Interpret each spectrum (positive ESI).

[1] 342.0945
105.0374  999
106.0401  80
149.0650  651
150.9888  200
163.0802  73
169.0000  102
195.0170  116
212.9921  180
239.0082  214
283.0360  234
Tentative formulas, best first: C14H20N3O3S2+ (94% of fragment height). Eluted at 6.0 min.

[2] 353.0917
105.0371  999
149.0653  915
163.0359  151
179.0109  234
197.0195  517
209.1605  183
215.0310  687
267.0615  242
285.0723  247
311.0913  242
Tentative formulas, best first: C14H17N4O5S+ (82% of fragment height). Eluted at 6.1 min.

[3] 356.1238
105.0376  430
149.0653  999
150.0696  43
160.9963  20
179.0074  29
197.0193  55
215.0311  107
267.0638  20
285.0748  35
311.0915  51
Tentative formulas, best first: C16H20F2N3O2S+ (100% of fragment height). The first would be C16H19F2N3O2S as [M+H]+. Eluted at 6.1 min.

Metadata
Source: Homo sapiens
Mass spectrometer: maXis
Preparation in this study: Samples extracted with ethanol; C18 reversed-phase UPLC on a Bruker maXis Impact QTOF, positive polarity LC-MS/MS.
Clinical group: healthy late preterm infant
Method: C18 RP-UPLC maXis Impact positive mode
Material: feces
